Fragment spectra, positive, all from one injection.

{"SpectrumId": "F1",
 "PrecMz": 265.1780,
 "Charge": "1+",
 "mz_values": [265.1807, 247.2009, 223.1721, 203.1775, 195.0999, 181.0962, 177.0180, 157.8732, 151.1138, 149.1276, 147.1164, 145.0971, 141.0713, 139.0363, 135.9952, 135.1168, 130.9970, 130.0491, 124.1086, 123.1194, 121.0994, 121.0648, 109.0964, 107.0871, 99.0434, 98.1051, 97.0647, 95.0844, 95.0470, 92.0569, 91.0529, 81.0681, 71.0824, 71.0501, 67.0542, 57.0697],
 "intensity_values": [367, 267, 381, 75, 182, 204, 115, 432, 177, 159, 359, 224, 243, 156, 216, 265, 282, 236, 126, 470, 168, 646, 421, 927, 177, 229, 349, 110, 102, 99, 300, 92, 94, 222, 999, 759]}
Small ions: 147.1164 C11H15+, 135.1168 C10H15+, 121.0648 C8H9O+, 97.0647 C6H9O+, 67.0542 C5H7+, 57.0697 C4H9+.

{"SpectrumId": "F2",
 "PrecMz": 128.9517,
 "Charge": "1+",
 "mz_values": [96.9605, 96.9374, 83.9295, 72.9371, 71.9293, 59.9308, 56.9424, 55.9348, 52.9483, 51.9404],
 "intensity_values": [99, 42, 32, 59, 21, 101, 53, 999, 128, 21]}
Reads as inorganic or metal-containing ion.

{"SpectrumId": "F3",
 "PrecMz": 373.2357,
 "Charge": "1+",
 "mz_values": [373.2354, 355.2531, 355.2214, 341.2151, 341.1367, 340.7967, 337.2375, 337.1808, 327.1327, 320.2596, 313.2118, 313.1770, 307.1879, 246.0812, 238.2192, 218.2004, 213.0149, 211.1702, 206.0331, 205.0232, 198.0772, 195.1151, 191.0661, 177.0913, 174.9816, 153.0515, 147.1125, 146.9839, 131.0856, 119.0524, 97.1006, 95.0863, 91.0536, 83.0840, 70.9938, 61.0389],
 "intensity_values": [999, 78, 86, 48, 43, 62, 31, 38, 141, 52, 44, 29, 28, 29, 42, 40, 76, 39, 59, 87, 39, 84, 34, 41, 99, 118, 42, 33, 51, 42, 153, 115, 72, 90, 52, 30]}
C21H34NaO4+; most likely C21H34O4 as [M+Na]+. No structure assigned.

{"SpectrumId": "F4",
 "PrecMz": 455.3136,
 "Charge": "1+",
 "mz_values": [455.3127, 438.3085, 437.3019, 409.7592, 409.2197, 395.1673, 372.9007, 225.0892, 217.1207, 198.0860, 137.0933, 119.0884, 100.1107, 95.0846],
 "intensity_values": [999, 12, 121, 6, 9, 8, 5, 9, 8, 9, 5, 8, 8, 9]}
Tentative composition C27H44NaO4+.
Peak formulas, by exact mass: 95.0846 C7H11+; 137.0933 C7H14NaO+; 217.1207 C12H18NaO2+; 225.0892 C13H14NaO2+; 437.3019 C27H42NaO3+; 455.3127 C27H44NaO4+ (precursor)

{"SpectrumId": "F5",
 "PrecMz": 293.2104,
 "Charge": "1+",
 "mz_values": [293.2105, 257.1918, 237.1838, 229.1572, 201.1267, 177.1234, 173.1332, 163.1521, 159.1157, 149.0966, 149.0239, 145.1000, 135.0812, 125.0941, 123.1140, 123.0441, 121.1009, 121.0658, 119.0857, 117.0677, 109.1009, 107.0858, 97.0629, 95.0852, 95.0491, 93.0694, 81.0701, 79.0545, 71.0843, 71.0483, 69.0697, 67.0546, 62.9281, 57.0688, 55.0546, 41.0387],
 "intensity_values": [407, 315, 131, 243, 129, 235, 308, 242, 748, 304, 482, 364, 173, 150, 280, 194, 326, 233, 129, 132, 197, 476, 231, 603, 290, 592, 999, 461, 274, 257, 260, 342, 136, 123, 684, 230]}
Small ions: 123.0441 C7H7O2+, 121.1009 C9H13+, 119.0857 C9H11+, 109.1009 C8H13+, 107.0858 C8H11+, 95.0852 C7H11+, 95.0491 C6H7O+, 93.0694 C7H9+, 81.0701 C6H9+, 79.0545 C6H7+, 69.0697 C5H9+, 67.0546 C5H7+, 55.0546 C4H7+, 41.0387 C3H5+.

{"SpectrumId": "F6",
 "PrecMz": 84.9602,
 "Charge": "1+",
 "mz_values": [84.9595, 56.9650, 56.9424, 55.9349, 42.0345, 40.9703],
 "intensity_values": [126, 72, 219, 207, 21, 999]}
Reads as inorganic or metal-containing ion.

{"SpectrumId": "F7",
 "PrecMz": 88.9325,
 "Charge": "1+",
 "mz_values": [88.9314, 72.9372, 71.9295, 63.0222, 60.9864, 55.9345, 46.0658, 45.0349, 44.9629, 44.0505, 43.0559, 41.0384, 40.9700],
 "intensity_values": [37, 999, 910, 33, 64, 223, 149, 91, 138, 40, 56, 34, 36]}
Reads as inorganic or metal-containing ion.

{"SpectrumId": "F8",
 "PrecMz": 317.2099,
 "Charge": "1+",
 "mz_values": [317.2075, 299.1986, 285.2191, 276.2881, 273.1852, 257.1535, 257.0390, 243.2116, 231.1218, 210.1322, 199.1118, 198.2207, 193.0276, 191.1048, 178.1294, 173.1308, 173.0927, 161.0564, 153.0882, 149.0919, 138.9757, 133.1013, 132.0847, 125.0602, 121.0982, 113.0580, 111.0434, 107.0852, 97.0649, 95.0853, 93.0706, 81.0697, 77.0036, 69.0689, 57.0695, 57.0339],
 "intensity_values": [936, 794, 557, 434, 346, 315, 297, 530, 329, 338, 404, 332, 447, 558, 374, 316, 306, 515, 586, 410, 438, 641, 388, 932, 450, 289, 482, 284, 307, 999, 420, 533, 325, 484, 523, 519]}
Tentative composition C18H30NaO3+.
Peak formulas, by exact mass: 57.0339 C3H5O+; 57.0695 C4H9+; 69.0689 C5H9+; 81.0697 C6H9+; 93.0706 C7H9+; 95.0853 C7H11+; 97.0649 C6H9O+; 107.0852 C8H11+; 111.0434 C6H7O2+; 113.0580 C4H10NaO2+; 125.0602 C7H9O2+; 133.1013 C10H13+; 153.0882 C7H14NaO2+; 161.0564 C8H10NaO2+; 173.0927 C10H14NaO+; 191.1048 C10H16NaO2+; 299.1986 C18H28NaO2+; 317.2075 C18H30NaO3+ (precursor)

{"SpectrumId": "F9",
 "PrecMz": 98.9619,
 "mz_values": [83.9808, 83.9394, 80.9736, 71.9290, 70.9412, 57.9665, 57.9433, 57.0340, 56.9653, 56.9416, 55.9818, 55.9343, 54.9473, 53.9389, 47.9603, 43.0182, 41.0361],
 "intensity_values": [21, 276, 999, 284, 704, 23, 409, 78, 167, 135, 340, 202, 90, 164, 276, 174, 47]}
Reads as inorganic or metal-containing ion.

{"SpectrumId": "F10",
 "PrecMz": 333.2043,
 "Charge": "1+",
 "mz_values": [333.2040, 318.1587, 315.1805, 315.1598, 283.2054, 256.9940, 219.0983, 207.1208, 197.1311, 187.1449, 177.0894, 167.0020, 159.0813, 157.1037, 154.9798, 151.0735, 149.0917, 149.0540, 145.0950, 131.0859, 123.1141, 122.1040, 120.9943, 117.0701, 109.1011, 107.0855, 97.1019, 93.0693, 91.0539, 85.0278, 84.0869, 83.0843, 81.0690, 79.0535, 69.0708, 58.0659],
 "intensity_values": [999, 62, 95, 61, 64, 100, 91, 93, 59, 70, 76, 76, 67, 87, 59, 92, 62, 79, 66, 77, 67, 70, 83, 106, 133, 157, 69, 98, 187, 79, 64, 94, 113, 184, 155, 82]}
Tentative composition C18H30NaO4+.
Peak formulas, by exact mass: 69.0708 C5H9+; 79.0535 C6H7+; 81.0690 C6H9+; 85.0278 C4H5O2+; 91.0539 C7H7+; 93.0693 C7H9+; 97.1019 C7H13+; 107.0855 C8H11+; 109.1011 C8H13+; 117.0701 C9H9+; 131.0859 C10H11+; 151.0735 C7H12NaO2+; 177.0894 C9H14NaO2+; 219.0983 C11H16NaO3+; 333.2040 C18H30NaO4+ (precursor)

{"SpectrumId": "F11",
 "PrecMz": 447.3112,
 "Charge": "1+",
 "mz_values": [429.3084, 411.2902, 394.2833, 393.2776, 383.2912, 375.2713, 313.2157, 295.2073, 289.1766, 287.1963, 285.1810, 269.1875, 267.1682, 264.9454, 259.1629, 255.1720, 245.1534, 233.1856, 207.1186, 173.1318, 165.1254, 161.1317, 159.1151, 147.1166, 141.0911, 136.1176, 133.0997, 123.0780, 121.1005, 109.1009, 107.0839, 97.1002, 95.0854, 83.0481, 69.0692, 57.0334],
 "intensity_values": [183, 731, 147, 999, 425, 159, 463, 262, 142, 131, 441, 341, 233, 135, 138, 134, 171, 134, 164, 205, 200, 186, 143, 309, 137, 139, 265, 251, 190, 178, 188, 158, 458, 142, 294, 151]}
Composition C27H43O5+; not identified further.

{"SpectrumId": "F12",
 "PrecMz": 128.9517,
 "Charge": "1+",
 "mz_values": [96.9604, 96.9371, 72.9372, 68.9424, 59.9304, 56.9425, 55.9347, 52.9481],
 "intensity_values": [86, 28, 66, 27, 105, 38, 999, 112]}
Reads as inorganic or metal-containing ion.

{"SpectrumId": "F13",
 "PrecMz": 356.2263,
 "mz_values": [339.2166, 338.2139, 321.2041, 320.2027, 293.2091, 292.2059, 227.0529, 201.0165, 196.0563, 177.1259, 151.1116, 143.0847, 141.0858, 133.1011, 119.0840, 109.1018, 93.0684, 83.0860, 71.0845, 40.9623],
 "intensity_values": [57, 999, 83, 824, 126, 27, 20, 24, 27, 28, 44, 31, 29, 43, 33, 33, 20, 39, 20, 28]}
C19H34NO3S+; most likely C19H33NO3S as [M+H]+. No structure assigned.
Peak formulas, by exact mass: 133.1011 C10H13+; 151.1116 C10H15O+; 338.2139 C19H32NO2S+

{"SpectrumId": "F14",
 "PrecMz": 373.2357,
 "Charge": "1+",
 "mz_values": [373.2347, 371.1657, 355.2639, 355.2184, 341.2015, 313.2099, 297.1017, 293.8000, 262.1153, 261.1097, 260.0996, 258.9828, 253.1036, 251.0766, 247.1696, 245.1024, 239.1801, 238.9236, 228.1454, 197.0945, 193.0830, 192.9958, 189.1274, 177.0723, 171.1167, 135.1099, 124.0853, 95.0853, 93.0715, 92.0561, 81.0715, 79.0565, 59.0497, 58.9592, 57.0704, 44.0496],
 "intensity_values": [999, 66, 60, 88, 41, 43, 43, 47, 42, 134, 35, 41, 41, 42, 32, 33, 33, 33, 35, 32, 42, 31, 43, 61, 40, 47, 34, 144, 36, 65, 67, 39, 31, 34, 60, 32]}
C21H34NaO4+; most likely C21H34O4 as [M+Na]+. No structure assigned.

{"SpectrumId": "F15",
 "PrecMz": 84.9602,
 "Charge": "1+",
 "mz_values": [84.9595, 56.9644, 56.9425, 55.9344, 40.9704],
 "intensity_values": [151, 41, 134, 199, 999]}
Reads as inorganic or metal-containing ion.

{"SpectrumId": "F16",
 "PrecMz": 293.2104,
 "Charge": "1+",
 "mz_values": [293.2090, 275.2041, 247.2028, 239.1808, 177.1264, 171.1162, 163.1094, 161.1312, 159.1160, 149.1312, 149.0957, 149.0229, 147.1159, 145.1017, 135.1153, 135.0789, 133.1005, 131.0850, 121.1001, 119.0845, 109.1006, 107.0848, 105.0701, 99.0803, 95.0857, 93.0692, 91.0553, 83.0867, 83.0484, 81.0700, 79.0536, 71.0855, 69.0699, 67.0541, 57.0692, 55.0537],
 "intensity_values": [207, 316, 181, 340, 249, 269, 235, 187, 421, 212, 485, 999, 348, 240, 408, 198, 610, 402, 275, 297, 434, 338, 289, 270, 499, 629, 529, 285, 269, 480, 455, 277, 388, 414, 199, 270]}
Precursor loses CH2O2 to 247.2028. Small ions: 149.0957 C10H13O+, 133.1005 C10H13+, 131.0850 C10H11+, 109.1006 C8H13+, 107.0848 C8H11+, 105.0701 C8H9+, 99.0803 C6H11O+, 95.0857 C7H11+, 81.0700 C6H9+, 79.0536 C6H7+, 71.0855 C5H11+, 69.0699 C5H9+, 67.0541 C5H7+, 55.0537 C4H7+.

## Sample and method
Organism: Homo sapiens
MS platform: 6545 Q-TOF LC/MS
Dose: 25 uL injection
Study: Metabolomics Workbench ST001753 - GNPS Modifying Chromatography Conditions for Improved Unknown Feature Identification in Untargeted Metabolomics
